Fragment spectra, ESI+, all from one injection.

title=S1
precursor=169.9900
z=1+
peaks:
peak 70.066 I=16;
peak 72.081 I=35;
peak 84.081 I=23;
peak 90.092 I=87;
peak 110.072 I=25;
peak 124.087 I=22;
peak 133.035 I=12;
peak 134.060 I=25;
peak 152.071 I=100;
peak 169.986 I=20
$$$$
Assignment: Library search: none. No confident formula. tR 18 s.

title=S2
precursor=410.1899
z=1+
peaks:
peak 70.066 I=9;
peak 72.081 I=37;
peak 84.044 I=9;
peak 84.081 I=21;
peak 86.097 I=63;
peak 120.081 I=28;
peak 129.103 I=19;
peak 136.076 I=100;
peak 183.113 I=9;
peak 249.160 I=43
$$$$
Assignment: Best ion formula, uncertain: C19H28N3O7+. A better scan would help confirm this. Confidence 0.61. tR 58 s.
Annotated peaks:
  249.160: C14H21N2O2+
  183.113: C9H15N2O2+
  136.076: C8H10NO+
  129.103: C6H13N2O+
  120.081: C8H10N+
  86.097: C5H12N+
  84.081: C5H10N+
  84.044: C4H6NO+
  72.081: C4H10N+
  70.066: C4H8N+
Ranked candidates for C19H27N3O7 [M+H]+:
  Val-Glu-Tyr, CC(C)C(N)C(=O)NC(CCC(=O)O)C(=O)NC(Cc1ccc(O)cc1)C(=O)O: 26%
  Glu-Val-Tyr, CC(C)C(NC(=O)C(N)CCC(=O)O)C(=O)NC(Cc1ccc(O)cc1)C(=O)O: 4%
  something else: 70%

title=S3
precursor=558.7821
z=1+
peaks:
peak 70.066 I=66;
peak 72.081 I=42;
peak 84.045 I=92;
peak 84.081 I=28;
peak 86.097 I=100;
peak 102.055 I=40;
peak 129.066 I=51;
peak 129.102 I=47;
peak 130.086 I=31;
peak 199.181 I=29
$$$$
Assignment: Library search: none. No confident formula. Fragments with one fitting formula: 129.066 C5H9N2O2+, 102.055 C4H8NO2+, 86.097 C5H12N+, 84.081 C5H10N+, 84.045 C4H6NO+, 72.081 C4H10N+, 70.066 C4H8N+. tR 125 s.

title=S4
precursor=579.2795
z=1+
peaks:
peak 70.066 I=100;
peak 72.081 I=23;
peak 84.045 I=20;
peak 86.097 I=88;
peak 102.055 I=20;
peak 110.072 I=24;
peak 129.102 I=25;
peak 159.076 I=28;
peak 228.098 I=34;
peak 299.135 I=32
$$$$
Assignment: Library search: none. No confident formula. Fragments with one fitting formula: 159.076 C6H11N2O3+, 102.055 C4H8NO2+, 86.097 C5H12N+, 84.045 C4H6NO+, 72.081 C4H10N+, 70.066 C4H8N+. tR 140 s.

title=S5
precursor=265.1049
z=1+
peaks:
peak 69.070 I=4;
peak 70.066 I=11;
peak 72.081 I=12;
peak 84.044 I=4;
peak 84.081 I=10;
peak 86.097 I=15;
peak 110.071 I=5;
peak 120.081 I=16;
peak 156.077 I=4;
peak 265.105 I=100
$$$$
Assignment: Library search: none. No confident formula. Fragments with one fitting formula: 120.081 C8H10N+, 86.097 C5H12N+, 84.081 C5H10N+, 84.044 C4H6NO+, 72.081 C4H10N+, 70.066 C4H8N+, 69.070 C5H9+. tR 162 s.

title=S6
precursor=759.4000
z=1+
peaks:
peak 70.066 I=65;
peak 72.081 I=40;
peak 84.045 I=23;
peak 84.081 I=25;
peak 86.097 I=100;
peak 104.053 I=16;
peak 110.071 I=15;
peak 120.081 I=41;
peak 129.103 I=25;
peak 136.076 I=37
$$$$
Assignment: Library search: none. No confident formula. Fragments with one fitting formula: 136.076 C8H10NO+, 129.103 C6H13N2O+, 120.081 C8H10N+, 110.071 C5H8N3+, 86.097 C5H12N+, 84.081 C5H10N+, 84.045 C4H6NO+, 72.081 C4H10N+, 70.066 C4H8N+. tR 215 s.

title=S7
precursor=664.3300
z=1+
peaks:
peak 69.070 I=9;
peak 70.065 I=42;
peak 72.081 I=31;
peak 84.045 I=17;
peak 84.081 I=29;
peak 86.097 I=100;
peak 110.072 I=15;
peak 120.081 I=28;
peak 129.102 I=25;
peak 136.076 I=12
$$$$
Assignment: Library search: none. Tentative formulas, best first: C29H50N3O14+ (score 0.27, explains 94%). Fragments with one fitting formula: 120.081 C8H10N+, 86.097 C5H12N+, 84.081 C5H10N+, 84.045 C4H6NO+, 72.081 C4H10N+, 70.065 C4H8N+, 69.070 C5H9+. tR 248 s.

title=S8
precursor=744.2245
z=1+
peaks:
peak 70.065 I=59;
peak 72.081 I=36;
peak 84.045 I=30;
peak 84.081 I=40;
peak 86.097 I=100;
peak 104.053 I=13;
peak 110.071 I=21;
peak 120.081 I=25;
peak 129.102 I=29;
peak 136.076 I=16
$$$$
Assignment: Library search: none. Tentative formulas, best first: C34H38N3O16+ (score 0.14, explains 96%). Fragments with one fitting formula: 120.081 C8H10N+, 110.071 C5H8N3+, 86.097 C5H12N+, 84.081 C5H10N+, 84.045 C4H6NO+, 72.081 C4H10N+, 70.065 C4H8N+. tR 249 s.

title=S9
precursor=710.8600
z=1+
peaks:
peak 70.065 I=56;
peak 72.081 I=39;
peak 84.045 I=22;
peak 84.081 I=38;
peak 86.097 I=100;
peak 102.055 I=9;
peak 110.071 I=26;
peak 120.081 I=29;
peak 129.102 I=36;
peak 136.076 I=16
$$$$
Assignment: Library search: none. No confident formula. Fragments with one fitting formula: 136.076 C8H10NO+, 120.081 C8H10N+, 102.055 C4H8NO2+, 86.097 C5H12N+, 84.081 C5H10N+, 84.045 C4H6NO+, 72.081 C4H10N+, 70.065 C4H8N+. tR 252 s.

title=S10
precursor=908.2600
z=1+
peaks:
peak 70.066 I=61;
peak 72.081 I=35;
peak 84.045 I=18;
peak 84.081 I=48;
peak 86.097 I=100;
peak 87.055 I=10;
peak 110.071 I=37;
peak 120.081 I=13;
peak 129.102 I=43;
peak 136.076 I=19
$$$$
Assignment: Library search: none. No confident formula. Fragments with one fitting formula: 136.076 C8H10NO+, 120.081 C8H10N+, 110.071 C5H8N3+, 87.055 C3H7N2O+, 86.097 C5H12N+, 84.081 C5H10N+, 84.045 C4H6NO+, 72.081 C4H10N+, 70.066 C4H8N+. tR 255 s.

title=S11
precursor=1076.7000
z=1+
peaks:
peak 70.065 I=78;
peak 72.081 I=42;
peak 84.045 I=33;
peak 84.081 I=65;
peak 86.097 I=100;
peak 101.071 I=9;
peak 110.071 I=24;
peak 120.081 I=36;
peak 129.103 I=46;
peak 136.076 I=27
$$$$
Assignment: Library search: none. No confident formula. Fragments with one fitting formula: 129.103 C6H13N2O+, 120.081 C8H10N+, 101.071 C4H9N2O+, 86.097 C5H12N+, 84.081 C5H10N+, 84.045 C4H6NO+, 72.081 C4H10N+, 70.065 C4H8N+. tR 270 s.

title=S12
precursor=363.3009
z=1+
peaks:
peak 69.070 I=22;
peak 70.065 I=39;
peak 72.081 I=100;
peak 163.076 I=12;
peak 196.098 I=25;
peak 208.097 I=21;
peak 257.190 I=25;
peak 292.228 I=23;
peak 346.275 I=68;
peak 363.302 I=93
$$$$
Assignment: Ion formula C22H39N2O2+; adduct and structure open. A better scan would help confirm this. Confidence 0.97. tR 285 s.
Annotated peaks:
  363.302: C22H39N2O2+ (precursor)
  346.275: C22H36NO2+
  292.228: C18H30NO2+
  163.076: C10H11O2+
  72.081: C4H10N+
  70.065: C4H8N+
  69.070: C5H9+

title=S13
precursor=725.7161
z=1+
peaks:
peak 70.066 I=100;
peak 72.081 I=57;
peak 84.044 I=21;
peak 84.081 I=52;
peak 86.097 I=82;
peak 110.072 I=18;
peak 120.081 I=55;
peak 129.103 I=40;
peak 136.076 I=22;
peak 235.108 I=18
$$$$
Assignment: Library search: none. No confident formula. Fragments with one fitting formula: 136.076 C8H10NO+, 129.103 C6H13N2O+, 120.081 C8H10N+, 86.097 C5H12N+, 84.081 C5H10N+, 84.044 C4H6NO+, 72.081 C4H10N+, 70.066 C4H8N+. tR 285 s.

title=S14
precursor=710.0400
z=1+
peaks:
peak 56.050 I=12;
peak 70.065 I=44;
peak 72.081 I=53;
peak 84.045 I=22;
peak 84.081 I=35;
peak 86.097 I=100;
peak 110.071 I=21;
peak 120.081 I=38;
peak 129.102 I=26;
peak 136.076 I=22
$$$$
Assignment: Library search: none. No confident formula. Fragments with one fitting formula: 136.076 C8H10NO+, 120.081 C8H10N+, 110.071 C5H8N3+, 86.097 C5H12N+, 84.081 C5H10N+, 84.045 C4H6NO+, 72.081 C4H10N+, 70.065 C4H8N+, 56.050 C3H6N+. tR 293 s.

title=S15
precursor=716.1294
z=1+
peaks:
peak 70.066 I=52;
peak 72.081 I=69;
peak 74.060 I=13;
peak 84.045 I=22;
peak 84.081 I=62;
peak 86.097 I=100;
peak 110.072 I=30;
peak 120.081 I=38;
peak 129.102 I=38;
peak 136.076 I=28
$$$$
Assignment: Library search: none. No confident formula. Fragments with one fitting formula: 120.081 C8H10N+, 86.097 C5H12N+, 84.081 C5H10N+, 84.045 C4H6NO+, 74.060 C3H8NO+, 72.081 C4H10N+, 70.066 C4H8N+. tR 293 s.

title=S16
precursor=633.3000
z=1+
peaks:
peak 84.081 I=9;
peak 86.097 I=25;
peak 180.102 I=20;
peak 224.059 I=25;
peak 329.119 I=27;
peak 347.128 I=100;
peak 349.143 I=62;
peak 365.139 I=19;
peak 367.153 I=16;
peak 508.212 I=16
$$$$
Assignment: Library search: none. No confident formula. Fragments with one fitting formula: 86.097 C5H12N+, 84.081 C5H10N+. tR 305 s.

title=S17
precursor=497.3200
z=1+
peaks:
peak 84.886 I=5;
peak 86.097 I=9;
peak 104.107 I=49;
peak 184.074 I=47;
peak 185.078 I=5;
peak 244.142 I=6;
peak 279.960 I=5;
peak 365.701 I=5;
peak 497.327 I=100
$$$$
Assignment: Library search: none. No confident formula. Fragments with one fitting formula: 104.107 C5H14NO+, 86.097 C5H12N+. tR 319 s.

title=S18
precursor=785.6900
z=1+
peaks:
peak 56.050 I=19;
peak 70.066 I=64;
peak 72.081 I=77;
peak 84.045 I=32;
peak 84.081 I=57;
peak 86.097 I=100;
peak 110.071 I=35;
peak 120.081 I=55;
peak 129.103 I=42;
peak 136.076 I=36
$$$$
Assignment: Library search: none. No confident formula. Fragments with one fitting formula: 136.076 C8H10NO+, 129.103 C6H13N2O+, 120.081 C8H10N+, 86.097 C5H12N+, 84.081 C5H10N+, 84.045 C4H6NO+, 72.081 C4H10N+, 70.066 C4H8N+, 56.050 C3H6N+. tR 329 s.

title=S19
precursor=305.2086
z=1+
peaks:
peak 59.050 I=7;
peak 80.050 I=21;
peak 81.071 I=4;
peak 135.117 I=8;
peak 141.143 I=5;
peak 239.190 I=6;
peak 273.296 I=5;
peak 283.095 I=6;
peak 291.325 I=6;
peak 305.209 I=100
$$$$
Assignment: Ion formula C17H30NaO3+; adduct and structure open. This ion alone may not settle the call. tR 425 s.

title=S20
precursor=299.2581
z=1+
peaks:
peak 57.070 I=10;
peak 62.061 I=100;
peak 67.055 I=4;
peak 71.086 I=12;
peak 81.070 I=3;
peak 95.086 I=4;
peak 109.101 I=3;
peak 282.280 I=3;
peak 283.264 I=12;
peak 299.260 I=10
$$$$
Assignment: Best ion formula, uncertain: C18H35O3+. A better scan would help confirm this. Some main peaks are unassigned, so the spectrum may be mixed. tR 432 s.

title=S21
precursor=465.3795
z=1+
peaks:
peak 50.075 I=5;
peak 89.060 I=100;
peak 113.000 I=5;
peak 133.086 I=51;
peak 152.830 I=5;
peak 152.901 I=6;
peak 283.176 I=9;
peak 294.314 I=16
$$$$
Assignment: Ion C25H53O7+, likely [M+H]+ of C25H52O7; structure open. Likely class: Organooxygen compounds. Confidence 0.84. tR 442 s.
Annotated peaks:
  283.176: C12H27O7+
Ranked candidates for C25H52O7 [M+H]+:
  CCCCCCCCCCCCCOCCOCCOCCOCCOCCOCCO: 46%
  CC(C)CCCCCCCCCCOCCOCCOCCOCCOCCOCCO: 7%
  something else: 47%

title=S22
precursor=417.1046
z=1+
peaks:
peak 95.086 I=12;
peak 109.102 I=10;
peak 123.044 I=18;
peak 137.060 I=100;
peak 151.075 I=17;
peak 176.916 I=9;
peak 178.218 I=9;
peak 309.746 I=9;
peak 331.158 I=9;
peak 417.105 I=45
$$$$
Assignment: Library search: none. Tentative formulas, best first: C17H21O12+ (score 0.23, explains 65%); C18H17N4O8+ (score 0.14, explains 65%). Fragments with one fitting formula: 123.044 C7H7O2+, 109.102 C8H13+, 95.086 C7H11+. tR 448 s.

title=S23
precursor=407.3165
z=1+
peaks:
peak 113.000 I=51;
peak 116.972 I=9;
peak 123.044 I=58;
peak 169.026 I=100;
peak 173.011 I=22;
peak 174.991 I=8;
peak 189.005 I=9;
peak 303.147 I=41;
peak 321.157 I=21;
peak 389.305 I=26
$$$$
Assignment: Best ion formula, uncertain: C25H43O4+. Some main peaks are unassigned, so the spectrum may be mixed. tR 448 s.

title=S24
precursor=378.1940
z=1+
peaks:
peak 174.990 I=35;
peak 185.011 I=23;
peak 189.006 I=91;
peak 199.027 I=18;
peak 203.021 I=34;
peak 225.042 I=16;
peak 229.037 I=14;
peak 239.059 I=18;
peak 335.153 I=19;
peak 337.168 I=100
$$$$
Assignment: Reads as metal adduct ion. Confidence 0.69. tR 476 s.

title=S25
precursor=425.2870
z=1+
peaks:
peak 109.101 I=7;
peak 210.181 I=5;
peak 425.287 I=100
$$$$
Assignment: Best ion formula, uncertain: C22H42NaO6+. This ion alone may not settle the call. Confidence 0.70. tR 477 s.
Annotated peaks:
  425.287: C22H42NaO6+ (precursor)
  109.101: C8H13+

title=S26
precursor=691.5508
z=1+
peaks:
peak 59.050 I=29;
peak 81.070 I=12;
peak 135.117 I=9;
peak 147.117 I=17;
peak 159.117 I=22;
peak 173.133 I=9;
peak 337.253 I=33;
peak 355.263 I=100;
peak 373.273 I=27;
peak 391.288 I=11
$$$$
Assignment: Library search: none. Tentative formulas, best first: C42H75O7+ (score 0.73, explains 79%). Top candidate: [M+H]+ of C42H74O7. Under C42H75O7+: fragment formulas: 373.273 C24H37O3+, 355.263 C24H35O2+, 337.253 C24H33O+, 173.133 C13H17+, 159.117 C12H15+, 147.117 C11H15+, 135.117 C10H15+, 81.070 C6H9+, 59.050 C3H7O+. tR 535 s.

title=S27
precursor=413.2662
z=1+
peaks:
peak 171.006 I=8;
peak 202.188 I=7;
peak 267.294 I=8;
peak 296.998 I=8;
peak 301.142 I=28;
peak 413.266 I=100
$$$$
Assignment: Ion C24H38NaO4+, likely [M+Na]+ of C24H38O4; structure open. Likely class: Benzene and substituted derivatives. Confidence 0.84. tR 540 s.
Annotated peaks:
  413.266: C24H38NaO4+ (precursor)
  301.142: C16H22NaO4+
Ranked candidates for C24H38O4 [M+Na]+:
  Dioctyl Phthalate, CCCCCCCCOC(=O)c1ccccc1C(=O)OCCCCCCCC: 30%
  Diisooctyl phthalate, CC(C)CCCCCOC(=O)c1ccccc1C(=O)OCCCCCC(C)C: 8%
  CCCCCCC(C)OC(=O)c1ccccc1C(=O)OC(C)CCCCCC: 4%
  something else: 58%

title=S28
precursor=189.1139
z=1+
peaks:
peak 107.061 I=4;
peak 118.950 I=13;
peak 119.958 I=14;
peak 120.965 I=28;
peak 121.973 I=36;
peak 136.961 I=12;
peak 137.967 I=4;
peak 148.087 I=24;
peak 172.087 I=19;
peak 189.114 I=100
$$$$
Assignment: Ion formula C10H13N4+; adduct and structure open. Possibly formed in the source. tR 710 s.

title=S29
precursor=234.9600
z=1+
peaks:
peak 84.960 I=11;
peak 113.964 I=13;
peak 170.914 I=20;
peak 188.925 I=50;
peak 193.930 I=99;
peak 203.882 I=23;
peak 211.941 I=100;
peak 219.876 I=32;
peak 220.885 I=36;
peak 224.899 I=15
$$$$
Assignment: Reads as inorganic or metal-containing ion. Confidence 0.80. tR 730 s.

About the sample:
Organism: Mus musculus
Acquired on: Q Exactive
Sample: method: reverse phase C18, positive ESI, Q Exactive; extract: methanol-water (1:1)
Dataset: ABX 3D Mouse Plates 1-16
Tags: 3DMouse
Accession: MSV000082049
